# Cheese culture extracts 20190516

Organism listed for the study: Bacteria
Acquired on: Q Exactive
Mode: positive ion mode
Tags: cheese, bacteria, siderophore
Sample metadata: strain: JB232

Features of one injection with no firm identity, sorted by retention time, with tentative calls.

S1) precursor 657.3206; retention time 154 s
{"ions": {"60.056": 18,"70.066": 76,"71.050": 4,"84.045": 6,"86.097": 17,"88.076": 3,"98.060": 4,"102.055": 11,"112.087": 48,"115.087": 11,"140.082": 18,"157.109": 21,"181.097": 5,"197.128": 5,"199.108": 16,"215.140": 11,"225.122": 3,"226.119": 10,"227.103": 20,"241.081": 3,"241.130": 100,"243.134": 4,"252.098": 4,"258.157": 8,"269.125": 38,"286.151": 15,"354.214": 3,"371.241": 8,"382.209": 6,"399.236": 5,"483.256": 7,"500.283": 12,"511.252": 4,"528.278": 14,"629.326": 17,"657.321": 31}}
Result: Losses from the precursor: CO to 629.326, C5H7NO3 to 528.278. By mass alone: 157.109 C6H13N4O+, 140.082 C6H10N3O+, 112.087 C5H10N3+, 86.097 C5H12N+, 70.066 C4H8N+. Often a marker: 86.097 (leucine or isoleucine immonium), 70.066 (proline immonium); isomers are possible.

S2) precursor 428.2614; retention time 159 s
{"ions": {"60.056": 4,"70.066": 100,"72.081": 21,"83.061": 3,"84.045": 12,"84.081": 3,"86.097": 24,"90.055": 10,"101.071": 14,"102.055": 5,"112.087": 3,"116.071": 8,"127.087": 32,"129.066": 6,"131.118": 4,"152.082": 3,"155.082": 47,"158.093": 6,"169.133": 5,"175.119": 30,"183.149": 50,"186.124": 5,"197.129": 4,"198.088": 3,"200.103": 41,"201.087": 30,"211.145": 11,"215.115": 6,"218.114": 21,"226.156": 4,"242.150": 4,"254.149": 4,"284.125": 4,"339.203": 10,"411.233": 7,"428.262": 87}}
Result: Fragment formulas: 201.087 C8H13N2O4+, 200.103 C8H14N3O3+, 183.149 C10H19N2O+, 155.082 C7H11N2O2+, 127.087 C6H11N2O+, 70.066 C4H8N+. Ion formula probably C18H34N7O5+. (p = 0.63)

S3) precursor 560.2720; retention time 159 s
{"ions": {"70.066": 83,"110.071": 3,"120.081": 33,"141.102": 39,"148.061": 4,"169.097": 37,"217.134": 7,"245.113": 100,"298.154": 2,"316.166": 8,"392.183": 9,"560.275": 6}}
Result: Peaks explained: 245.113 C10H17N2O5+, 141.102 C7H13N2O+, 70.066 C4H8N+. Likely CC(N)C(=O)N1CCCC1C(=O)NC(Cc1ccccc1)C(=O)N1CCCC1C(=O)NC(CCC(=O)O)C(=O)O or a close isomer (C27H37N5O8, [M+H]+). Class: Polypeptides. (p = 0.77).
Chance of each structure for C27H37N5O8 [M+H]+: CC(N)C(=O)N1CCCC1C(=O)NC(Cc1ccccc1)C(=O)N1CCCC1C(=O)NC(CCC(=O)O)C(=O)O: 77%; other: 23%

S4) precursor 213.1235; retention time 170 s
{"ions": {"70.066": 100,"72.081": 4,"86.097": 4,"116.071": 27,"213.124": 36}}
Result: Peaks explained: 116.071 C5H10NO2+, 70.066 C4H8N+. [M+H]+ of C10H16N2O3; a weak lead is Pro-Pro, O=C(O)C1CCCN1C(=O)C1CCCN1 or something close to it. Class: Carboxylic acids and derivatives. (p = 0.60).
Chance of each structure for C10H16N2O3 [M+H]+: Pro-Pro, O=C(O)C1CCCN1C(=O)C1CCCN1: 60%; other: 40%

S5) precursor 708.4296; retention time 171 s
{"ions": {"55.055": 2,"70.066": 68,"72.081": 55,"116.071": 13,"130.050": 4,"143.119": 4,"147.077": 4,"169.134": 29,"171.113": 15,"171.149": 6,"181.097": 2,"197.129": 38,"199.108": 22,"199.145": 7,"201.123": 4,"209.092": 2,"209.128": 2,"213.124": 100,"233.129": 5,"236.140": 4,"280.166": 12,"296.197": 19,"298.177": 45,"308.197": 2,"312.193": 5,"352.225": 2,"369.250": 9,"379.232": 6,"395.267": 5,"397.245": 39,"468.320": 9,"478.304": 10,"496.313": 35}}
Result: Fragments: 213.124 C10H17N2O3+, 70.066 C4H8N+. [M+H]+ of C34H57N7O9; a weak lead is CC(C)C(NC(=O)C(NC(=O)C1CCCN1C(=O)C(N)C(C)O)C(C)C)C(=O)NC(C(=O)N1CCCC1C(=O)N1CCCC1C(=O)O)C(C)C or something close to it. Class: Polypeptides. (p = 0.54).
Chance of each structure for C34H57N7O9 [M+H]+: CC(C)C(NC(=O)C(NC(=O)C1CCCN1C(=O)C(N)C(C)O)C(C)C)C(=O)NC(C(=O)N1CCCC1C(=O)N1CCCC1C(=O)O)C(C)C: 54%; other: 46%

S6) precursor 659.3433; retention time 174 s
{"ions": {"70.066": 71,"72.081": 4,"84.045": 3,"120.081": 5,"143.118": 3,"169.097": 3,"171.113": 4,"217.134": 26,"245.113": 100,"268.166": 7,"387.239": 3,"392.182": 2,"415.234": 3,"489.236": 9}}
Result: Fragment formulas: 489.236 C24H33N4O7+, 268.166 C13H22N3O3+, 245.113 C10H17N2O5+, 217.134 C13H17N2O+, 120.081 C8H10N+, 70.066 C4H8N+. Likely CC(NC(=O)C(N)C(C)C)C(=O)N1CCCC1C(=O)NC(Cc1ccccc1)C(=O)N1CCCC1C(=O)NC(CCC(=O)O)C(=O)O or a close isomer (C32H46N6O9, [M+H]+). Class: Carboxylic acids and derivatives. (p = 0.74).
Chance of each structure for C32H46N6O9 [M+H]+: CC(NC(=O)C(N)C(C)C)C(=O)N1CCCC1C(=O)NC(Cc1ccccc1)C(=O)N1CCCC1C(=O)NC(CCC(=O)O)C(=O)O: 74%; other: 26%

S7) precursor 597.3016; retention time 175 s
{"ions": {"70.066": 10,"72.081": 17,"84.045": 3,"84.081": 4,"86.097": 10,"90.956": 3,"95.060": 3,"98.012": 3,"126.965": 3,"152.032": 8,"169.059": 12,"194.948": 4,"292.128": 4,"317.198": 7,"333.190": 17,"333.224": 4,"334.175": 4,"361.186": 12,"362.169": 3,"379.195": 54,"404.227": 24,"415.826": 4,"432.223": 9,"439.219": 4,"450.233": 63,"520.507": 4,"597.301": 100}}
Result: Assigned ions: 450.233 C19H33N5NaO6+, 404.227 C18H31N5NaO4+. Likely formula C28H42N6O7 ([M+Na]+, ion C28H42N6NaO7+). Class: Polypeptides. (p = 0.86)

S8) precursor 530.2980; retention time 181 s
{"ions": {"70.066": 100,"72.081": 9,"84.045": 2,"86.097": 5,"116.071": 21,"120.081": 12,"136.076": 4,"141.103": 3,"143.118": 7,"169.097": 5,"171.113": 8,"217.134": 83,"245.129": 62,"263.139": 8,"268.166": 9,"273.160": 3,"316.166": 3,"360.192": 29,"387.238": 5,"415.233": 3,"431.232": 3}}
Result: Assigned ions: 217.134 C13H17N2O+, 70.066 C4H8N+. Likely formula C27H39N5O6 ([M+H]+, ion C27H40N5O6+). Class: Polypeptides. (p = 0.89).
Chance of each structure for C27H39N5O6 [M+H]+: CC(NC(=O)C(N)C(C)C)C(=O)N1CCCC1C(=O)NC(Cc1ccccc1)C(=O)N1CCCC1C(=O)O: 30%; other: 70%

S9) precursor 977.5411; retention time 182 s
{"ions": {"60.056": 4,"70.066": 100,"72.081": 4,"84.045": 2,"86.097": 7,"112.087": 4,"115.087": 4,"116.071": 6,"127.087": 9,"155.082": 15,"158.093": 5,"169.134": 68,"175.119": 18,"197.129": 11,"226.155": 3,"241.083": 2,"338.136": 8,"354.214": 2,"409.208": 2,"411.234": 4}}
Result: Assigned ions: 175.119 C6H15N4O2+, 169.134 C9H17N2O+, 70.066 C4H8N+. Ion formula probably C44H73N12O13+. (p = 0.56)

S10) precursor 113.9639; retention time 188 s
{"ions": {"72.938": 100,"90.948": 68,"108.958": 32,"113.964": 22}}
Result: Probably not a sample metabolite as such: iron adduct ion, FeC2H4NO+. (p = 0.97)

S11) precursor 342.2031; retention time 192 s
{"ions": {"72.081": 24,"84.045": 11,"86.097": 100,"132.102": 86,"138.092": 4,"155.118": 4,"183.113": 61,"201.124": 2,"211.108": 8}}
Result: Fragments: 183.113 C9H15N2O2+, 132.102 C6H14NO2+, 86.097 C5H12N+. Likely formula C16H27N3O5 ([M+H]+, ion C16H28N3O5+). Class: Carboxylic acids and derivatives. (p = 0.83).
Chance of each structure for C16H27N3O5 [M+H]+: CC(C)CC(NC(=O)C(NC(=O)C1CCC(=O)N1)C(C)C)C(=O)O (in silico): 9%; CCC(C)C(NC(=O)C(NC(=O)C1CCC(=O)N1)C(C)C)C(=O)O (in silico): 4%; other: 87%

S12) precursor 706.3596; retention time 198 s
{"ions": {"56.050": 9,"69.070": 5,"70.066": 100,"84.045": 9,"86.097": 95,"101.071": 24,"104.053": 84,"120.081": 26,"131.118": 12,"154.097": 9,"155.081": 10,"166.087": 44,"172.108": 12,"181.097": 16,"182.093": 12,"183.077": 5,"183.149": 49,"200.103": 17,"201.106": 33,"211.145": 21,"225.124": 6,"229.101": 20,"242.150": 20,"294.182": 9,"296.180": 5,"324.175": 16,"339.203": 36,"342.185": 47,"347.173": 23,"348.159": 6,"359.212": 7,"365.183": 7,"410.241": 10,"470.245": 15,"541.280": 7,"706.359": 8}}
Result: Main product ions: 104.053 C4H10NS+, 86.097 C5H12N+, 70.066 C4H8N+. Likely CCC(C)C(NC(=O)C1CCCN1C(=O)C(N)CCSC)C(=O)NC(CCC(N)=O)C(=O)NC(C)C(=O)NC(Cc1ccccc1)C(=O)O or a close isomer (C33H51N7O8S, [M+H]+). Class: Polypeptides. (p = 0.73).
Chance of each structure for C33H51N7O8S [M+H]+: CCC(C)C(NC(=O)C1CCCN1C(=O)C(N)CCSC)C(=O)NC(CCC(N)=O)C(=O)NC(C)C(=O)NC(Cc1ccccc1)C(=O)O: 73%; other: 27%

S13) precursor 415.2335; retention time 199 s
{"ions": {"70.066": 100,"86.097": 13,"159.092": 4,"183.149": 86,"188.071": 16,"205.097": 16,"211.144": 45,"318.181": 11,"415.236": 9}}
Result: Fragment formulas: 183.149 C10H19N2O+, 70.066 C4H8N+. [M+H]+ of C22H30N4O4; a weak lead is CCC(C)C(NC(=O)C1CCCN1)C(=O)NC(Cc1c[nH]c2ccccc12)C(=O)O or something close to it. (p = 0.53).
Chance of each structure for C22H30N4O4 [M+H]+: CC(C)CC(NC(=O)C1CCCN1)C(=O)NC(Cc1c[nH]c2ccccc12)C(=O)O: 23%; CCC(C)C(NC(=O)C1CCCN1)C(=O)NC(Cc1c[nH]c2ccccc12)C(=O)O: 10%; other: 67%

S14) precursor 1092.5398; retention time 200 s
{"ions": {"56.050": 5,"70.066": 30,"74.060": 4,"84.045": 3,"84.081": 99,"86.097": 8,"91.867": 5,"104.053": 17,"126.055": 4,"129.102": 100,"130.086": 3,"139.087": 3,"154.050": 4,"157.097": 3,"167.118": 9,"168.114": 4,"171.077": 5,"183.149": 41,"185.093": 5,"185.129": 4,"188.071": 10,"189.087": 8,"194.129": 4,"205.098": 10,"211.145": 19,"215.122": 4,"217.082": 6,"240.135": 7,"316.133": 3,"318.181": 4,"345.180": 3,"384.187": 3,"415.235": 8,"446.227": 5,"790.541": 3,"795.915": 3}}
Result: Fragment formulas: 183.149 C10H19N2O+, 129.102 C6H13N2O+, 84.081 C5H10N+. Ion formula probably C49H78N11O15S+. (p = 0.55)

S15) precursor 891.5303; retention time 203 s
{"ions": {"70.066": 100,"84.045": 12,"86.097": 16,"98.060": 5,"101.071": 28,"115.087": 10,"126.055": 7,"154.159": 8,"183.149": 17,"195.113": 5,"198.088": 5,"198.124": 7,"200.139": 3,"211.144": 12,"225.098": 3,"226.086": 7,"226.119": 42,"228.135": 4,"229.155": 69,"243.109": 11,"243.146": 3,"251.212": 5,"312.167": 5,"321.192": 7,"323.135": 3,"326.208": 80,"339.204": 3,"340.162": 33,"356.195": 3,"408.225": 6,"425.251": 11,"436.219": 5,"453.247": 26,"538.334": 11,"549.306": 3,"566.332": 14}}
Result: Assigned ions: 229.155 C11H21N2O3+, 226.119 C10H16N3O3+, 101.071 C4H9N2O+, 70.066 C4H8N+. [M+H]+ of C42H70N10O11; a weak lead is CCC(C)C(NC(=O)C(CC(N)=O)NC(=O)C(CCC(N)=O)NC(=O)C1CCCN1C(=O)C(N)CC(C)C)C(=O)N1CCCC1C(=O)N1CCCC1C(=O)NC(CC(C)C)C(=O)O or something close to it. (p = 0.52).
Chance of each structure for C42H70N10O11 [M+H]+: CCC(C)C(NC(=O)C(CC(N)=O)NC(=O)C(CCC(N)=O)NC(=O)C1CCCN1C(=O)C(N)CC(C)C)C(=O)N1CCCC1C(=O)N1CCCC1C(=O)NC(CC(C)C)C(=O)O: 35%; other: 65%

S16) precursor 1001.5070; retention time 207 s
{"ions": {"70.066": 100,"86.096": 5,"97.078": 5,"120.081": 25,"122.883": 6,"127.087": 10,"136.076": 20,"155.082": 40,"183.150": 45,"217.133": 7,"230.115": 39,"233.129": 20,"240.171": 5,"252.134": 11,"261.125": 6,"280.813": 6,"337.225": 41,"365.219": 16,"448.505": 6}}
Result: [M+H]+ of C50H68N10O12; a weak lead is CCC(C)C(NC(=O)C1CCCN1C(=O)CNC(=O)C1CCCN1C(=O)C(Cc1ccccc1)NC(=O)C1CCCN1C(=O)C(N)Cc1ccc(O)cc1)C(=O)N1CCCC1C(=O)NC(CC(N)=O)C(=O)O or something close to it. (p = 0.51).
Chance of each structure for C50H68N10O12 [M+H]+: CCC(C)C(NC(=O)C1CCCN1C(=O)CNC(=O)C1CCCN1C(=O)C(Cc1ccccc1)NC(=O)C1CCCN1C(=O)C(N)Cc1ccc(O)cc1)C(=O)N1CCCC1C(=O)NC(CC(N)=O)C(=O)O: 41%; other: 59%
